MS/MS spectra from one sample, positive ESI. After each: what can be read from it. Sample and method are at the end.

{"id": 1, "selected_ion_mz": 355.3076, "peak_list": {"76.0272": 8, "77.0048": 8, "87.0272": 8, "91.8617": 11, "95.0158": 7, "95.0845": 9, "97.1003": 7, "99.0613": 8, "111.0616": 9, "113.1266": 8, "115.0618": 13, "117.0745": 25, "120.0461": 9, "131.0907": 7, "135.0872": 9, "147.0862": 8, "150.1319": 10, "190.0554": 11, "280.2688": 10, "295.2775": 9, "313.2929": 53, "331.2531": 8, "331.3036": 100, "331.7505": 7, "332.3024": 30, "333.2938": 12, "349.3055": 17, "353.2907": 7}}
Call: Small ions: 97.1003 C7H13+, 95.0845 C7H11+. No formula scored well. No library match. Retention 465 s.

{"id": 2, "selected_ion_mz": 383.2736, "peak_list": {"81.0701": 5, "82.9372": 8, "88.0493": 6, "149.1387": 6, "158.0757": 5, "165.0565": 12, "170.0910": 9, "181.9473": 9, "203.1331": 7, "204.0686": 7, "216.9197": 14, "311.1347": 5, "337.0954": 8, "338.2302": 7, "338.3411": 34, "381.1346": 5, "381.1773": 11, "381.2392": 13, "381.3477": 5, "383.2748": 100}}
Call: Small ions: 149.1387 C5H17N4O+, 81.0701 C6H9+. No formula scored well. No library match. Retention 576 s.

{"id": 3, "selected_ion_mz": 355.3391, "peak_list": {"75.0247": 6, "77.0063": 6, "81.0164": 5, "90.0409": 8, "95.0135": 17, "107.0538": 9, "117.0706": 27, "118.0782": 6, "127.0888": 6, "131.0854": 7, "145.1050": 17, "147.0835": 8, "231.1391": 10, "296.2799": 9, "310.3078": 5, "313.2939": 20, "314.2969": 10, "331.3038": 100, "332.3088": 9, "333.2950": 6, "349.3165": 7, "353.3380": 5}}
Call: Small ions: 131.0854 C10H11+, 117.0706 C9H9+, 95.0135 C5H3O2+. No formula scored well. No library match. Retention 485 s.

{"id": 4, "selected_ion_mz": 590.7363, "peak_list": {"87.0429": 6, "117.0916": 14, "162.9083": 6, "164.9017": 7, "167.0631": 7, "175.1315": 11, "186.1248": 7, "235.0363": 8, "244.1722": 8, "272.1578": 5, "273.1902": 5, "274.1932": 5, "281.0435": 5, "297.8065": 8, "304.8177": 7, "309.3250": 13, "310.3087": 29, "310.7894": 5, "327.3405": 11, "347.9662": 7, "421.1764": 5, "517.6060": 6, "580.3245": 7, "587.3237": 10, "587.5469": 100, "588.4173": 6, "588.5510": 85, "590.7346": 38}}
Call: Small ions: 117.0916 C6H13O2+, 87.0429 C4H7O2+. No formula scored well. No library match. Retention 547 s.

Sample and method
Instrument: maXis
Study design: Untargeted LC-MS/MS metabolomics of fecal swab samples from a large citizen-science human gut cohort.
Run type: blank
Data set: AmericanGut3K dataset
